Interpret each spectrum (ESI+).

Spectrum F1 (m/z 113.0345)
53.003/0.01 67.029/0.01 67.054/0.02
68.013/0.01 68.050/0.01 69.034/0.25
70.029/0.45 [C3H4NO+ loss of HNCO] 70.065/0.01 71.940/0.01
95.024/0.04 [C4H3N2O+ loss of H2O] 95.049/0.01 96.008/0.27 [C4H2NO2+ loss of NH3]
96.044/0.01 113.035/1.00 [precursor]
Interpretation: Tentatively Uracil, O=c1cc[nH]c(=O)[nH]1 or a related isomer (C4H4N2O2, [M+H]+). RT 446 s.
Ranked candidates for C4H4N2O2 [M+H]+: Uracil, O=c1cc[nH]c(=O)[nH]1, p=41%; something else, p=59%

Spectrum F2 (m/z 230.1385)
72.081/0.54 [C4H10N+] 72.937/0.16 84.044/0.33 [C4H6NO+]
86.096/1.00 [C5H12N+] 142.086/0.39 [C7H12NO2+ loss of C4H8O2] 155.973/0.56
156.081/0.27 173.984/0.14 183.968/0.25
200.009/0.14 201.979/0.29 212.109/0.21
212.164/0.14 230.139/0.55 [precursor]
Interpretation: C11H20NO4+; most likely C11H19NO4 as [M+H]+. No structure assigned. RT 447 s.

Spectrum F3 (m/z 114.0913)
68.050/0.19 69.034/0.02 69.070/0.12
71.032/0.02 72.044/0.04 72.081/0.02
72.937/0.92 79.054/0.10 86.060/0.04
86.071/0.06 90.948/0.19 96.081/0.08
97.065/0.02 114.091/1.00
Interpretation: Tentative composition C6H12NO+. May be an in-source fragment. RT 447 s.

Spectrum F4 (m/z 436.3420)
50.948/0.03 57.070/0.10 [C4H9+] 71.086/0.13 [C5H11+]
91.989/0.03 149.023/1.00 [C8H5O3+] 158.953/0.03
167.034/0.14 [C8H7O4+] 167.070/0.03 199.236/0.03
Interpretation: C26H46NO4+; most likely C26H42O4 as [M+NH4]+. No structure assigned. RT 444 s.
Ranked candidates for C26H42O4 [M+NH4]+: Dinonyl phthalate, CCCCCCCCCOC(=O)c1ccccc1C(=O)OCCCCCCCCC, p=11%; Octyl decyl phthalate, CCCCCCCCCCOC(=O)c1ccccc1C(=O)OCCCCCCCC, p=5%; 1-O-heptyl 2-O-undecyl benzene-1,2-dicarboxylate, CCCCCCCCCCCOC(=O)c1ccccc1C(=O)OCCCCCCC, p=4%; bis(2-ethylheptyl) benzene-1,2-dicarboxylate, CCCCCC(CC)COC(=O)c1ccccc1C(=O)OCC(CC)CCCCC, p=3%; something else, p=77%

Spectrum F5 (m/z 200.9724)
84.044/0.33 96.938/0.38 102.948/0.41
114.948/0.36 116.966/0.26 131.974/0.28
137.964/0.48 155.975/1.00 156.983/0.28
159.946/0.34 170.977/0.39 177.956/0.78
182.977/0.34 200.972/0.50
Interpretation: Reads as inorganic or metal-containing ion. RT 443 s.

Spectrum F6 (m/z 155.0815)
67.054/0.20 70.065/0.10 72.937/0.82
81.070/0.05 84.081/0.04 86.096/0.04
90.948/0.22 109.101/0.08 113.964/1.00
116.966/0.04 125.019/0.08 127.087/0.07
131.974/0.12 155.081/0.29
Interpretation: Composition C7H11N2O2+; not identified further. Much of the strong signal is not assigned to this ion. RT 447 s.

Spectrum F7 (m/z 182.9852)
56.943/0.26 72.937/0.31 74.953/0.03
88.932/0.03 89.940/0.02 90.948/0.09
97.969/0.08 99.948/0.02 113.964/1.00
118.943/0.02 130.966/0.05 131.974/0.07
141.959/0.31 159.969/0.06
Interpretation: Reads as inorganic or metal-containing ion. RT 445 s.

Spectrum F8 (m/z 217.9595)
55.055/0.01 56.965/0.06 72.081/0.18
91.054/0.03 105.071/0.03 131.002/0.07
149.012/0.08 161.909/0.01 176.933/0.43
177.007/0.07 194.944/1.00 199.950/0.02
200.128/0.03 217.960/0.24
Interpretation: Likely salt cluster ion: C4H7NO3NaK2+. RT 443 s.

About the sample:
Sample origin: Mus musculus
Mass spectrometer: Q Exactive
Treatment: Trypanosoma cruzi infection
Time: 12 days post infection
Distance from anus: 10 cm
Health: Chagas disease
Setting: ileum
Material: small intestine tissue
Method: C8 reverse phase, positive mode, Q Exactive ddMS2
Project: Mice GIMap Small-Intestine Positive
